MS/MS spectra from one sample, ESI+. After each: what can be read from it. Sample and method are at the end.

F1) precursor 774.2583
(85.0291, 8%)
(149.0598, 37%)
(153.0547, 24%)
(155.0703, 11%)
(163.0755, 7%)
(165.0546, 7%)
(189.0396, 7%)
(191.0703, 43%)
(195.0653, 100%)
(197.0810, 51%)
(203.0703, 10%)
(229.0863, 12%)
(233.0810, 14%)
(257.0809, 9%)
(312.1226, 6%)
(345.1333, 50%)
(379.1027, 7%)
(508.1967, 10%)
Tentative composition C37H44NO17+. (p = 0.74). Elutes at 5.2 min.
Peak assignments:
- 85.0291 C4H5O2+
- 149.0598 C9H9O2+
- 153.0547 C8H9O3+
- 155.0703 C8H11O3+
- 163.0755 C10H11O2+
- 165.0546 C9H9O3+
- 189.0396 C7H9O6+
- 191.0703 C11H11O3+
- 195.0653 C10H11O4+
- 197.0810 C10H13O4+
- 203.0703 C12H11O3+
- 229.0863 C14H13O3+
- 233.0810 C13H13O4+
- 257.0809 C15H13O4+
- 312.1226 C18H18NO4+
- 345.1333 C19H21O6+
- 379.1027 C18H19O9+
- 508.1967 C28H30NO8+

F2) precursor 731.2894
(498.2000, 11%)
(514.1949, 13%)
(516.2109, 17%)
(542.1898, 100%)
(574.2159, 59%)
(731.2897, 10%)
Candidate ion formulas, none certain: C36H44N4NaO11+, score 0.11. Elutes at 5.1 min.

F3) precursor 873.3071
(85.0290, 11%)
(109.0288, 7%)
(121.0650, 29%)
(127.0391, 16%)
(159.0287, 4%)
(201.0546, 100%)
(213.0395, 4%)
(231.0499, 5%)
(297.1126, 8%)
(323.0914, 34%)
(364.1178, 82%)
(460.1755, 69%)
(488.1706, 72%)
Tentative composition C43H50N2NaO16+. This ion alone may not settle the call. (p = 0.67). Elutes at 5.2 min.
Peak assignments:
- 85.0290 C4H5O2+
- 109.0288 C6H5O2+
- 121.0650 C8H9O+
- 127.0391 C6H7O3+
- 159.0287 C6H7O5+
- 201.0546 C12H9O3+
- 213.0395 C9H9O6+
- 231.0499 C9H11O7+
- 297.1126 C18H17O4+
- 323.0914 C19H15O5+
- 364.1178 C21H18NO5+
- 460.1755 C27H26NO6+
- 488.1706 C28H26NO7+

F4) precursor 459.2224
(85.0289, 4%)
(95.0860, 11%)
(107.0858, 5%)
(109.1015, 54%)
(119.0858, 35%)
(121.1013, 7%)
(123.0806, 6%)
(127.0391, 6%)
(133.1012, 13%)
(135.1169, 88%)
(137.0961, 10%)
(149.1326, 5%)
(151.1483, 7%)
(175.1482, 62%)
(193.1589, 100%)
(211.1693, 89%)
Tentatively CC1=CC(=O)CC(C)(C)C1CCC(C)OC1OC(COC(=O)CC(=O)O)C(O)C(O)C1O or a related isomer (C22H34O10, [M+H]+). Class: Fatty Acyls. (p = 0.70). Elutes at 5.1 min.
Peak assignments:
- 85.0289 C4H5O2+
- 95.0860 C7H11+
- 107.0858 C8H11+
- 109.1015 C8H13+
- 119.0858 C9H11+
- 121.1013 C9H13+
- 123.0806 C8H11O+
- 127.0391 C6H7O3+
- 133.1012 C10H13+
- 135.1169 C10H15+
- 137.0961 C9H13O+
- 149.1326 C11H17+
- 151.1483 C11H19+
- 175.1482 C13H19+
- 193.1589 C13H21O+
- 211.1693 C13H23O2+
Chance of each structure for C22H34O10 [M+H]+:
- CC1=CC(=O)CC(C)(C)C1CCC(C)OC1OC(COC(=O)CC(=O)O)C(O)C(O)C1O: 70%
- none of these: 30%

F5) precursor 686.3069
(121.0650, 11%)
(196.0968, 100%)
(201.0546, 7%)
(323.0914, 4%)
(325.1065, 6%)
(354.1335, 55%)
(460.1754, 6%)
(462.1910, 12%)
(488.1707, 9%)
Candidate ion formulas, none certain: C38H44N3O9+, score 0.19. Fragments with one fitting formula: 121.0650 C8H9O+. Elutes at 4.9 min.

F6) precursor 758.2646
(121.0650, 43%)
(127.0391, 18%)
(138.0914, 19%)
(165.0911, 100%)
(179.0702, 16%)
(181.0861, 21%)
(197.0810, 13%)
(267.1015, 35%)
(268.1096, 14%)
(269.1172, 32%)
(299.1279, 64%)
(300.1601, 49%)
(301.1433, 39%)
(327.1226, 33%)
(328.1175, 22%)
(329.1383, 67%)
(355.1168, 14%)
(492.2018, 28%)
Tentative composition C37H44NO16+. (p = 0.66). Elutes at 5.0 min.
Peak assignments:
- 121.0650 C8H9O+
- 127.0391 C6H7O3+
- 138.0914 C8H12NO+
- 165.0911 C10H13O2+
- 179.0702 C10H11O3+
- 181.0861 C10H13O3+
- 197.0810 C10H13O4+
- 267.1015 C17H15O3+
- 268.1096 C17H16O3+•
- 269.1172 C17H17O3+
- 299.1279 C18H19O4+
- 300.1601 C18H22NO3+
- 301.1433 C18H21O4+
- 327.1226 C19H19O5+
- 328.1175 C18H18NO5+
- 329.1383 C19H21O5+
- 492.2018 C28H30NO7+

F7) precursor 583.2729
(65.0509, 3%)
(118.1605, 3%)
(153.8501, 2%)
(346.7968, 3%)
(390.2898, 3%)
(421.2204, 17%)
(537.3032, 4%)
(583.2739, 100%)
Tentative composition C27H44NaO12+. (p = 0.51). Elutes at 5.2 min.
Peak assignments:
- 421.2204 C21H34NaO7+
- 583.2739 C27H44NaO12+ precursor

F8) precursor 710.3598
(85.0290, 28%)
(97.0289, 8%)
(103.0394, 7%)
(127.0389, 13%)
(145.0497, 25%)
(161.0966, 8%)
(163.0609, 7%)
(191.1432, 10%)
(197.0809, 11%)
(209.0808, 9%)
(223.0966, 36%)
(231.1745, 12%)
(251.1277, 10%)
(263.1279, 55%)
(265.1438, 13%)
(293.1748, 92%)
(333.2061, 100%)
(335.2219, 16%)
Likely formula C32H52O16 ([M+NH4]+, ion C32H56NO16+). (p = 0.85). Elutes at 5.2 min.
Peak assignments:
- 85.0290 C4H5O2+
- 97.0289 C5H5O2+
- 103.0394 C4H7O3+
- 127.0389 C6H7O3+
- 145.0497 C6H9O4+
- 161.0966 C11H13O+
- 163.0609 C6H11O5+
- 191.1432 C13H19O+
- 197.0809 C10H13O4+
- 209.0808 C11H13O4+
- 223.0966 C12H15O4+
- 231.1745 C16H23O+
- 251.1277 C14H19O4+
- 263.1279 C15H19O4+
- 265.1438 C15H21O4+
- 293.1748 C17H25O4+
- 333.2061 C20H29O4+
- 335.2219 C20H31O4+

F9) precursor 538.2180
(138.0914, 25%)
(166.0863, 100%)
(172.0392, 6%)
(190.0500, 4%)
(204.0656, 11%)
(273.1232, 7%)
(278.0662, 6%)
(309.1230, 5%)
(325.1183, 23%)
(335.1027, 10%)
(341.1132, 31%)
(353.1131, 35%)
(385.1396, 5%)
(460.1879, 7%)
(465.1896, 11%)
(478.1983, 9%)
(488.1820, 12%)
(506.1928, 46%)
Likely formula C28H31N3O8 ([M+H]+, ion C28H32N3O8+). (p = 0.82). Elutes at 5.0 min.
Peak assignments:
- 138.0914 C8H12NO+
- 166.0863 C9H12NO2+
- 172.0392 C10H6NO2+
- 190.0500 C10H8NO3+
- 204.0656 C11H10NO3+
- 273.1232 C15H17N2O3+
- 278.0662 C13H12NO6+
- 309.1230 C18H17N2O3+
- 325.1183 C18H17N2O4+
- 335.1027 C19H15N2O4+
- 341.1132 C18H17N2O5+
- 353.1131 C19H17N2O5+
- 385.1396 C20H21N2O6+
- 460.1879 C26H26N3O5+ (C2H6O3 lost)
- 465.1896 C25H27N3O6+•
- 478.1983 C26H28N3O6+ (C2H4O2 lost)
- 488.1820 C27H26N3O6+ (CH6O2 lost)
- 506.1928 C27H28N3O7+ (CH4O lost)

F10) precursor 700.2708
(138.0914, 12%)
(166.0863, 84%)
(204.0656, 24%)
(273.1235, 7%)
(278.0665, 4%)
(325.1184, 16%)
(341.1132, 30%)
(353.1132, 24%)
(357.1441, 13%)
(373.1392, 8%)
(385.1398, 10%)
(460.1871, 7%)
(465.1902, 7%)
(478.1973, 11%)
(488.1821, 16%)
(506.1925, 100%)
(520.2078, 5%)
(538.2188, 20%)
Tentative composition C34H42N3O13+. (p = 0.73). Elutes at 5.1 min.
Peak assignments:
- 138.0914 C8H12NO+
- 166.0863 C9H12NO2+
- 204.0656 C11H10NO3+
- 273.1235 C15H17N2O3+
- 278.0665 C13H12NO6+
- 325.1184 C18H17N2O4+
- 341.1132 C18H17N2O5+
- 353.1132 C19H17N2O5+
- 357.1441 C19H21N2O5+
- 373.1392 C19H21N2O6+
- 385.1398 C20H21N2O6+
- 460.1871 C26H26N3O5+
- 478.1973 C26H28N3O6+
- 488.1821 C27H26N3O6+
- 506.1925 C27H28N3O7+
- 520.2078 C28H30N3O7+
- 538.2188 C28H32N3O8+

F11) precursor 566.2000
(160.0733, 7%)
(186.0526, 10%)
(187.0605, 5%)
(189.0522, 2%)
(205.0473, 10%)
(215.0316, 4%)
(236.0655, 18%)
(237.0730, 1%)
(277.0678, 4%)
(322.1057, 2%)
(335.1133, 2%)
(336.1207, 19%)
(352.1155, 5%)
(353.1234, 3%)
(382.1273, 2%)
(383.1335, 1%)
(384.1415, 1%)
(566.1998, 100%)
Likely formula C28H33NO10 ([M+Na]+, ion C28H33NNaO10+). (p = 0.87). Elutes at 4.8 min.
Peak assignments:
- 160.0733 C8H11NNaO+
- 186.0526 C9H9NNaO2+
- 187.0605 C8H11O5+
- 189.0522 C9H10NaO3+
- 205.0473 C9H10NaO4+
- 215.0316 C10H8NaO4+
- 236.0655 C10H13NaO5+•
- 237.0730 C10H14NaO5+
- 277.0678 C12H14NaO6+
- 322.1057 C17H17NNaO4+
- 335.1133 C17H19O7+
- 336.1207 C18H19NNaO4+
- 352.1155 C18H19NNaO5+
- 353.1234 C17H21O8+
- 382.1273 C19H21NNaO6+
- 383.1335 C18H23O9+
- 384.1415 C19H23NNaO6+
- 566.1998 C28H33NNaO10+ precursor

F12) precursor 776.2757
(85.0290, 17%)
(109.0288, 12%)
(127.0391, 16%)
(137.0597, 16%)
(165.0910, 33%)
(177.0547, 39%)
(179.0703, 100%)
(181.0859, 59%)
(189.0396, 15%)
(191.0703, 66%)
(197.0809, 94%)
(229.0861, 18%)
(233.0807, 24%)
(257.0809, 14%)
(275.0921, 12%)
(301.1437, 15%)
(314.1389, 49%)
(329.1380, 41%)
Likely formula C37H45NO17 ([M+H]+, ion C37H46NO17+). (p = 0.78). Elutes at 5.0 min.
Peak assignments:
- 85.0290 C4H5O2+
- 109.0288 C6H5O2+
- 127.0391 C6H7O3+
- 137.0597 C8H9O2+
- 165.0910 C10H13O2+
- 177.0547 C10H9O3+
- 179.0703 C10H11O3+
- 181.0859 C10H13O3+
- 189.0396 C7H9O6+
- 191.0703 C11H11O3+
- 197.0809 C10H13O4+
- 229.0861 C14H13O3+
- 233.0807 C13H13O4+
- 257.0809 C15H13O4+
- 275.0921 C15H15O5+
- 301.1437 C18H21O4+
- 314.1389 C18H20NO4+
- 329.1380 C19H21O5+

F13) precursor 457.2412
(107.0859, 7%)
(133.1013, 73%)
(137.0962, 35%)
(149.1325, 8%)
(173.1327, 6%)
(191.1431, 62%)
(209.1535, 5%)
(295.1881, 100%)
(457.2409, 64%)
Tentative composition C21H38NaO9+. This ion alone may not settle the call. (p = 0.84). Elutes at 5.2 min.
Peak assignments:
- 107.0859 C8H11+
- 133.1013 C10H13+
- 137.0962 C9H13O+
- 149.1325 C11H17+
- 173.1327 C13H17+
- 191.1431 C13H19O+
- 209.1535 C13H21O2+
- 295.1881 C15H28NaO4+
- 457.2409 C21H38NaO9+ precursor

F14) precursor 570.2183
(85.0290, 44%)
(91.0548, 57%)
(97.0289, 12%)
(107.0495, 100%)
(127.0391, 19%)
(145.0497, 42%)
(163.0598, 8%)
Tentatively O=C(OCc1ccccc1)c1ccccc1OC1OC(COC2OC(CO)C(O)C(O)C2O)C(O)C(O)C1O or a related isomer (C26H32O13, [M+NH4]+). (p = 0.52). Elutes at 5.2 min.
Peak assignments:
- 85.0290 C4H5O2+
- 91.0548 C7H7+
- 97.0289 C5H5O2+
- 107.0495 C7H7O+
- 127.0391 C6H7O3+
- 145.0497 C6H9O4+
- 163.0598 C6H11O5+
Chance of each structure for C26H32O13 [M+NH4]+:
- O=C(OCc1ccccc1)c1ccccc1OC1OC(COC2OC(CO)C(O)C(O)C2O)C(O)C(O)C1O: 18%
- none of these: 82%

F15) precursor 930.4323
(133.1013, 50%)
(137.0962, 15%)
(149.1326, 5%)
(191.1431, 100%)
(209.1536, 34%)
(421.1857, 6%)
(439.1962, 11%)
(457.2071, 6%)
Likely formula C22H32O10 ([2M+NH4]+, ion C44H68NO20+). This ion alone may not settle the call. (p = 0.85). Elutes at 5.0 min.
Peak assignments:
- 133.1013 C10H13+
- 137.0962 C9H13O+
- 149.1326 C11H17+
- 191.1431 C13H19O+
- 209.1536 C13H21O2+
- 421.1857 C22H29O8+
- 439.1962 C22H31O9+
- 457.2071 C22H33O10+

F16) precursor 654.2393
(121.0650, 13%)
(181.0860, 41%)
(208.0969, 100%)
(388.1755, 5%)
Likely formula C30H39NO15 ([M+H]+, ion C30H40NO15+). (p = 0.76). Elutes at 4.8 min.
Peak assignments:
- 121.0650 C8H9O+
- 181.0860 C10H13O3+
- 208.0969 C11H14NO3+
- 388.1755 C21H26NO6+
Chance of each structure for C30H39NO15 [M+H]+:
- C=CC1C(OC2OC(COC(=O)CC(=O)O)C(O)C(O)C2O)OC=C(C(=O)OC)C1CC1NCCc2cc(OC)c(OC)c(O)c21 (in silico): 11%
- C=CC1C(OC2OC(COC(=O)CC(=O)O)C(O)C(O)C2O)OC=C(C(=O)OC)C1CC1NCCc2c1cc(OC)c(OC)c2O (in silico): 8%
- none of these: 81%

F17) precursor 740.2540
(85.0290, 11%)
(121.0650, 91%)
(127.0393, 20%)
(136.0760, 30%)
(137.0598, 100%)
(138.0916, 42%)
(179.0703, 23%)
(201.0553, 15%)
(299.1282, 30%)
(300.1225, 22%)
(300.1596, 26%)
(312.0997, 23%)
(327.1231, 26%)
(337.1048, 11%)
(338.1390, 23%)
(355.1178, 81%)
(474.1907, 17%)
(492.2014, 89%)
Tentative composition C37H42NO15+. This ion alone may not settle the call. (p = 0.79). Elutes at 4.9 min.
Peak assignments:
- 85.0290 C4H5O2+
- 121.0650 C8H9O+
- 127.0393 C6H7O3+
- 136.0760 C8H10NO+
- 137.0598 C8H9O2+
- 138.0916 C8H12NO+
- 179.0703 C10H11O3+
- 201.0553 C12H9O3+
- 299.1282 C18H19O4+
- 300.1596 C18H22NO3+
- 312.0997 C18H16O5+•
- 327.1231 C19H19O5+
- 338.1390 C20H20NO4+
- 355.1178 C20H19O6+
- 474.1907 C28H28NO6+
- 492.2014 C28H30NO7+

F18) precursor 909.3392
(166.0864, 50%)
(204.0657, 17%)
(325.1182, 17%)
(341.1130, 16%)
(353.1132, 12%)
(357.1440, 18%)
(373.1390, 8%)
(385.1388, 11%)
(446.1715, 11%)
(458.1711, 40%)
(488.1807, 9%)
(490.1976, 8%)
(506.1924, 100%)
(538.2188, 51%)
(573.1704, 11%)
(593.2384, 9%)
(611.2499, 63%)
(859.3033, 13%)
Tentative composition C44H53N4O17+. This ion alone may not settle the call. (p = 0.74). Elutes at 5.2 min.
Peak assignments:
- 166.0864 C9H12NO2+
- 204.0657 C11H10NO3+
- 325.1182 C18H17N2O4+
- 341.1130 C18H17N2O5+
- 353.1132 C19H17N2O5+
- 357.1440 C19H21N2O5+
- 373.1390 C19H21N2O6+
- 385.1388 C20H21N2O6+
- 446.1715 C25H24N3O5+
- 458.1711 C26H24N3O5+
- 490.1976 C27H28N3O6+
- 506.1924 C27H28N3O7+
- 538.2188 C28H32N3O8+
- 573.1704 C24H31NO15+•
- 593.2384 C33H37O10+
- 859.3033 C43H47N4O15+ (CH6O2 lost)

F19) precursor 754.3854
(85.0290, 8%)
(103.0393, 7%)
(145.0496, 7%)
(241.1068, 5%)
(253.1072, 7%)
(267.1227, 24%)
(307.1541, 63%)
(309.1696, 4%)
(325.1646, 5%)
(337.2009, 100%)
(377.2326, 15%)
Candidate ion formulas, none certain: C34H60NO17+, score 0.76. The first would be C34H56O17 as [M+NH4]+. Assuming C34H60NO17+: fragment formulas: 377.2326 C22H33O5+, 337.2009 C19H29O5+, 325.1646 C17H25O6+, 309.1696 C17H25O5+, 307.1541 C17H23O5+, 267.1227 C14H19O5+, 253.1072 C13H17O5+, 241.1068 C12H17O5+, 145.0496 C6H9O4+, 103.0393 C4H7O3+, 85.0290 C4H5O2+. Elutes at 5.3 min.

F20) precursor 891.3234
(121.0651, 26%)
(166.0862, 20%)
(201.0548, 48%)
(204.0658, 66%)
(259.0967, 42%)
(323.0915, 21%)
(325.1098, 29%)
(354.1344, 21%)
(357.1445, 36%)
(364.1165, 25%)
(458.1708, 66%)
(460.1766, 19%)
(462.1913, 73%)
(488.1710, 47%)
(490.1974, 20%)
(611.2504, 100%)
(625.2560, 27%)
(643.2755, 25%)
Fragments with one fitting formula: 121.0651 C8H9O+. Elutes at 5.3 min.

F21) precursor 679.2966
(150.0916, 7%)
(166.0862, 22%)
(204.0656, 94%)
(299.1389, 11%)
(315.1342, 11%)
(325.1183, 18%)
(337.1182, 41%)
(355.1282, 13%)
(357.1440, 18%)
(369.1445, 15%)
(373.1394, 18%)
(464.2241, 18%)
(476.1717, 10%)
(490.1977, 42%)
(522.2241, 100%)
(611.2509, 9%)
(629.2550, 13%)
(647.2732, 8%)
[M+H]+ of C35H42N4O10; best candidate, uncertain: Hv-NCC-1, COC(=O)C1C(=O)c2c([nH]c(Cc3[nH]c(C=O)c(C)c3CCO)c2C)C1c1[nH]c(CC2NC(=O)C(C(O)CO)=C2C)c(C)c1CCC(=O)O. Class: Tetrapyrroles and derivatives. (p = 0.63). Elutes at 5.1 min.
Peak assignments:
- 150.0916 C9H12NO+
- 166.0862 C9H12NO2+
- 204.0656 C11H10NO3+
- 299.1389 C17H19N2O3+
- 315.1342 C17H19N2O4+
- 325.1183 C18H17N2O4+
- 337.1182 C19H17N2O4+
- 357.1440 C19H21N2O5+
- 369.1445 C20H21N2O5+
- 373.1394 C19H21N2O6+
- 476.1717 C27H26NO7+
- 490.1977 C27H28N3O6+
- 522.2241 C28H32N3O7+
- 611.2509 C34H35N4O7+ (CH8O3 lost)
- 647.2732 C34H39N4O9+ (CH4O lost)
Chance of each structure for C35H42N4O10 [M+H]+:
- Hv-NCC-1, COC(=O)C1C(=O)c2c([nH]c(Cc3[nH]c(C=O)c(C)c3CCO)c2C)C1c1[nH]c(CC2NC(=O)C(C(O)CO)=C2C)c(C)c1CCC(=O)O: 63%
- none of these: 37%

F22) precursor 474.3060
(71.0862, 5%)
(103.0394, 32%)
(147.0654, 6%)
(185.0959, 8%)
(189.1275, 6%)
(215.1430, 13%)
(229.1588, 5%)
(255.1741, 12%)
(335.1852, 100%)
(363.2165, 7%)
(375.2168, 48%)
Tentative composition C24H44NO8+. This ion alone may not settle the call. (p = 0.70). Elutes at 5.1 min.
Peak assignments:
- 71.0862 C5H11+
- 103.0394 C4H7O3+
- 147.0654 C6H11O4+
- 185.0959 C13H13O+
- 189.1275 C13H17O+
- 215.1430 C15H19O+
- 229.1588 C16H21O+
- 255.1741 C18H23O+
- 363.2165 C21H31O5+
- 375.2168 C22H31O5+ (C2H13NO3 lost)

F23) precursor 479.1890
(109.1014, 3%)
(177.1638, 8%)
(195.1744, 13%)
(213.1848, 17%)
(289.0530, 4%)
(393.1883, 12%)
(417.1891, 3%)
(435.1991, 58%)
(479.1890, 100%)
Likely formula C22H32O10 ([M+Na]+, ion C22H32NaO10+). This scan alone may not settle the call. (p = 0.92). Elutes at 5.0 min.
Peak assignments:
- 109.1014 C8H13+
- 177.1638 C13H21+
- 195.1744 C13H23O+
- 213.1848 C13H25O2+
- 289.0530 C9H14NaO9+
- 393.1883 C19H30NaO7+ (C3H2O3 lost)
- 417.1891 C21H30NaO7+ (CH2O3 lost)
- 435.1991 C21H32NaO8+ (CO2 lost)
- 479.1890 C22H32NaO10+ precursor
Chance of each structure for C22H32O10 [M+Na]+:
- CC1=CC(=O)CC(C)(C)C1C=CC(C)OC1OC(COC(=O)CC(=O)O)C(O)C(O)C1O (in silico): 14%
- none of these: 86%

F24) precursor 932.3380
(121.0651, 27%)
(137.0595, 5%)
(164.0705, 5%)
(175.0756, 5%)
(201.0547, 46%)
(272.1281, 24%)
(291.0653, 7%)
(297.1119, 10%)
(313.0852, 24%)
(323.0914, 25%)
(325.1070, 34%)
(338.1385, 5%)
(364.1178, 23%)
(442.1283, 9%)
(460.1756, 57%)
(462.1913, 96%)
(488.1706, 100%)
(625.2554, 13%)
Likely formula C46H53N5O14S ([M+H]+, ion C46H54N5O14S+). Class: Carboxylic acids and derivatives. (p = 0.75). Elutes at 5.1 min.
Peak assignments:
- 121.0651 C8H9O+
- 137.0595 C8H9O2+
- 164.0705 C9H10NO2+
- 175.0756 C11H11O2+
- 313.0852 C13H17N2O5S+
Chance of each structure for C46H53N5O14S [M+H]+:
- COc1cc(C(SCC(NC(=O)CCC(N)C(=O)O)C(=O)NCC(=O)O)C2C(=O)N(CCc3ccc(O)cc3)C(c3ccc(O)c(OC)c3)C2C(=O)NCCc2ccc(O)cc2)ccc1O (in silico): 6%
- COc1cc(C=C(C(=O)NCCc2ccc(O)cc2)C(C(=O)NCCc2ccc(O)cc2)C(SCC(NC(=O)CCC(N)C(=O)O)C(=O)NCC(=O)O)c2ccc(O)c(OC)c2)ccc1O (in silico): 5%
- none of these: 89%

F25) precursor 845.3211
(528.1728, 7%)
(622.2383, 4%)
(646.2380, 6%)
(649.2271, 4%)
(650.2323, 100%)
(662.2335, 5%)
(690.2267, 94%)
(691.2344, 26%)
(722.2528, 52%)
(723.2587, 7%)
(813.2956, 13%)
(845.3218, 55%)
Likely formula C41H50N4O14 ([M+Na]+, ion C41H50N4NaO14+). Class: Tetrapyrroles and derivatives. This ion alone may not settle the call. (p = 0.87). Elutes at 5.1 min.
Peak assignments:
- 528.1728 C23H30NO13+
- 622.2383 C30H37N3NaO10+
- 646.2380 C32H37N3NaO10+
- 650.2323 C31H37N3NaO11+
- 690.2267 C33H37N3NaO12+
- 691.2344 C33H38N3NaO12+•
- 722.2528 C34H41N3NaO13+
- 813.2956 C40H46N4NaO13+ (CH4O lost)
- 845.3218 C41H50N4NaO14+ precursor

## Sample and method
Source given for the study: Viridiplantae
Mass spectrometer: Orbitrap Fusion
Sample: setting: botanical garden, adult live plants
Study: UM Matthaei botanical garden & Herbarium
Tags: Plant peptides
